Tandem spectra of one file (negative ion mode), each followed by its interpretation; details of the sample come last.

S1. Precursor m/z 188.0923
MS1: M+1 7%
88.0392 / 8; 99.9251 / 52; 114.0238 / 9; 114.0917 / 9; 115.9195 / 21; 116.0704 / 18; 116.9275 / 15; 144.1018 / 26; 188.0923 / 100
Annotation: Likely formula C8H15NO4 ([M-H]-, ion C8H14NO4-). RT = 54 s Energy setting: 57.

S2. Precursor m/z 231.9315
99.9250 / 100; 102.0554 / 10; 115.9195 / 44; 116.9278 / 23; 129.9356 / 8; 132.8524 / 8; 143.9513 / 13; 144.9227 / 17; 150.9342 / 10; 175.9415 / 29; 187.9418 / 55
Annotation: Likely inorganic or metal-containing ion. Estimated probability 0.80. RT = 49 s Energy setting: 57.

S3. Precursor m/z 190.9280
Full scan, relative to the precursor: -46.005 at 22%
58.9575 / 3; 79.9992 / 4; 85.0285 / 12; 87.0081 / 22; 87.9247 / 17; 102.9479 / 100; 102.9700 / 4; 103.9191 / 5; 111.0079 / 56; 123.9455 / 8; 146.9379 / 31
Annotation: Likely inorganic or metal-containing ion. Estimated probability 0.80. RT = 45 s Energy setting: 57.

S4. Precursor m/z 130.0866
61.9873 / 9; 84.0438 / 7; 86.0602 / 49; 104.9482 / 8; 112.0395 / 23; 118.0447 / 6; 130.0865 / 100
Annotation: Tentative composition C6H12NO2-. Estimated probability 0.90. The spectrum may be mixed. RT = 43 s Energy setting: 57.
Fragment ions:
m/z 84.0438 C4H6NO- loss of C2H6O
m/z 86.0602 C4H8NO- loss of C2H4O
m/z 130.0865 C6H12NO2- (precursor)

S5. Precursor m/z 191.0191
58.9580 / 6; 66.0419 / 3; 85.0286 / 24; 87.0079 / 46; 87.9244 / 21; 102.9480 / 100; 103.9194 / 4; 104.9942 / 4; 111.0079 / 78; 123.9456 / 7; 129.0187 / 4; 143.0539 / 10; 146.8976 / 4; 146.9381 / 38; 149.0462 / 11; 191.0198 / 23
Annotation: The ion is C6H7O7-. A better scan would help confirm this. The spectrum may be mixed. RT = 49 s Energy setting: 57.

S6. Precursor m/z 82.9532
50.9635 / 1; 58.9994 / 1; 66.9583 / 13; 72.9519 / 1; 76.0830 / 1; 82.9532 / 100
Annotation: Likely inorganic or metal-containing ion. Estimated probability 0.65. RT = 52 s Energy setting: 57.

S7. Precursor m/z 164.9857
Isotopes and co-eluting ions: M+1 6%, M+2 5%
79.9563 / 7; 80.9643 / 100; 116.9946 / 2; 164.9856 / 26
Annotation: Likely formula C4H6O5S ([M-H]-, ion C4H5O5S-). Estimated probability 0.88. RT = 54 s Energy setting: 57.
Fragment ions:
m/z 80.9643 HO3S- loss of C4H4O2
m/z 164.9856 C4H5O5S- (precursor)
Ranked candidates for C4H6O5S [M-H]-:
5-oxooxolane-2-sulfonic acid, O=C1CCC(S(=O)(=O)O)O1 (26%)
2-sulfobut-2-enoic acid, CC=C(C(=O)O)S(=O)(=O)O (7%)
3-methoxy-3-oxoprop-1-ene-2-sulfonic acid, C=C(C(=O)OC)S(=O)(=O)O (6%)
something else (61%)

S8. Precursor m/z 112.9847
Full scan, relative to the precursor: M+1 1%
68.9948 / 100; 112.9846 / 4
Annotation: Likely Trifluoroacetic acid, O=C(O)C(F)(F)F (C2HF3O2, [M-H]-). Likely class: Carboxylic acids and derivatives. A better scan would help confirm this. Estimated probability 0.77. RT = 51 s Energy setting: 57.
Fragment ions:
m/z 68.9948 CF3- loss of CO2
m/z 112.9846 C2F3O2- (precursor)
Ranked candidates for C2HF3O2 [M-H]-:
Trifluoroacetic acid, O=C(O)C(F)(F)F (77%)
something else (23%)

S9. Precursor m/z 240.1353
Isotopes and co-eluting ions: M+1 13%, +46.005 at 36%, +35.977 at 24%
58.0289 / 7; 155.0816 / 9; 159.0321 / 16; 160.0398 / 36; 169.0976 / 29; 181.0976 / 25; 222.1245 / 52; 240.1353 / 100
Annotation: [M-H]- of C11H19N3O3; a weak lead is CC(C)CC1NC(=O)C(CCC(N)=O)NC1=O or something close to it. Likely class: Carboxylic acids and derivatives. Estimated probability 0.57. RT = 52 s Energy setting: 57.
Fragment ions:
m/z 58.0289 C2H4NO-
m/z 155.0816 C7H11N2O2- loss of C4H7NO
m/z 169.0976 C8H13N2O2- loss of C3H5NO
m/z 181.0976 C9H13N2O2- loss of C2H5NO
m/z 222.1245 C11H16N3O2- loss of H2O
m/z 240.1353 C11H18N3O3- (precursor)
Ranked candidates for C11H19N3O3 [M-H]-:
CC(C)CC1NC(=O)C(CCC(N)=O)NC1=O (57%)
3-(5-butan-2-yl-3,6-dioxopiperazin-2-yl)propanamide, CCC(C)C1NC(=O)C(CCC(N)=O)NC1=O (in silico) (4%)
something else (39%)

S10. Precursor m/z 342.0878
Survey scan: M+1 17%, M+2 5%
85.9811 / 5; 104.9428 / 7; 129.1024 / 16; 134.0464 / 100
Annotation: Tentative composition C12H16N5O5S-. Estimated probability 0.52. RT = 49 s Energy setting: 57.
Fragment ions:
m/z 129.1024 C6H13N2O-

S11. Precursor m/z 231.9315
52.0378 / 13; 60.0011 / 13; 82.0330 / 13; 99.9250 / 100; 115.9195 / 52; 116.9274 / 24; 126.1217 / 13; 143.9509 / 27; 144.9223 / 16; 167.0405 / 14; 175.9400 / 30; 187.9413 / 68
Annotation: Likely inorganic or metal-containing ion. Estimated probability 0.80. RT = 44 s Energy setting: 57.

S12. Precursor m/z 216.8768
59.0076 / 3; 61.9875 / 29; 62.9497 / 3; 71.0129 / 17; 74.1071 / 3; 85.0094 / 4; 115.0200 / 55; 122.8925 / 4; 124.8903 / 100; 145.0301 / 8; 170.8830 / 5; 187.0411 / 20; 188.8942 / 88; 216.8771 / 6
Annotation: Likely inorganic or metal-containing ion. Estimated probability 0.80. RT = 43 s Energy setting: 57.

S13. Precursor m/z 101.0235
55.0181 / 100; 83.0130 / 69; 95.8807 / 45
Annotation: Tentative composition C4H5O3-. Estimated probability 0.75. RT = 44 s Energy setting: 57.
Fragment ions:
m/z 55.0181 C3H3O- loss of CH2O2
m/z 83.0130 C4H3O2- loss of H2O

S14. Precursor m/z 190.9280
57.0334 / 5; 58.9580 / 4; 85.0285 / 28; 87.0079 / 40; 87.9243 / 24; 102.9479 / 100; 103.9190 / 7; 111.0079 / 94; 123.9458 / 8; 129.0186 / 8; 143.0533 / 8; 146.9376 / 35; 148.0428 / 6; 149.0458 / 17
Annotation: Likely inorganic or metal-containing ion. Estimated probability 0.80. The spectrum may be mixed. RT = 49 s Energy setting: 57.

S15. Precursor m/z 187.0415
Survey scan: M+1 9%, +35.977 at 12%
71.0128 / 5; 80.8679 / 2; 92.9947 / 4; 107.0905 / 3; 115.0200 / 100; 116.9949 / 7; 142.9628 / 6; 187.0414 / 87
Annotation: Candidate ion formulas, none certain: C8H11O3S-, score 0.16. RT = 44 s Energy setting: 57.

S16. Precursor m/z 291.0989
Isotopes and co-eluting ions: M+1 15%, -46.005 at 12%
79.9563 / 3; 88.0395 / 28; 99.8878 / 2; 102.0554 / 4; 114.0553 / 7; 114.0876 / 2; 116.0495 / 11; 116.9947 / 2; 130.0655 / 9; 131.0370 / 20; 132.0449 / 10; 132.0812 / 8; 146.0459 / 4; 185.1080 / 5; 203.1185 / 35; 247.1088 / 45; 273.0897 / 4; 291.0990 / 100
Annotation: Tentative composition C14H15N2O5-. Estimated probability 0.56. RT = 48 s Energy setting: 57.
Fragment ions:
m/z 88.0395 C3H6NO2-
m/z 102.0554 C4H8NO2-
m/z 114.0553 C5H8NO2-
m/z 116.0495 C8H6N-
m/z 116.9947 C2HN2O4-
m/z 130.0655 C9H8N-
m/z 132.0449 C8H6NO-
m/z 132.0812 C9H10N-
m/z 146.0459 C5H8NO4-
m/z 185.1080 C12H13N2-
m/z 203.1185 C12H15N2O- loss of C2O4
m/z 247.1088 C13H15N2O3- loss of CO2
m/z 291.0990 C14H15N2O5- (precursor)

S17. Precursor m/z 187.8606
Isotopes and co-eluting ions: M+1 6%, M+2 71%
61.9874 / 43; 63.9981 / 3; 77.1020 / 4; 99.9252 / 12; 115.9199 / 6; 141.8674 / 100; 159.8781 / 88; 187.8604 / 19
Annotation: Likely inorganic or metal-containing ion. Estimated probability 0.80. RT = 42 s Energy setting: 57.

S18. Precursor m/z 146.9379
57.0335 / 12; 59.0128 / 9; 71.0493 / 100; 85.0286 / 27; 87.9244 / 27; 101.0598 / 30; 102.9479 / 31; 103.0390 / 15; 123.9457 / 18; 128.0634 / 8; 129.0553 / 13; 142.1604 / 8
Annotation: Neutral losses: CO2 to 102.9479. The spectrum may be mixed. RT = 52 s Energy setting: 57.

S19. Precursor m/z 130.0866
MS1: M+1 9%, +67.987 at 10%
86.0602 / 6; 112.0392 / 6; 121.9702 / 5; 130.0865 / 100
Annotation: The ion is C6H12NO2-. A better scan would help confirm this. RT = 47 s Energy setting: 57.

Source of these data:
Mass spectrometer: Thermo Q Exactive HF hybrid Orbitrap
Preparation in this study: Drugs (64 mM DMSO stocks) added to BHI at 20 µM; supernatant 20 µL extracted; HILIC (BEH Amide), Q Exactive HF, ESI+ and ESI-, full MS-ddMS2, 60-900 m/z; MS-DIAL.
Run type: medium control
Material: bacterial growth medium
Treatment: Amisulpride
Medium: Brain Heart Infusion
Dose: 20 µM
Data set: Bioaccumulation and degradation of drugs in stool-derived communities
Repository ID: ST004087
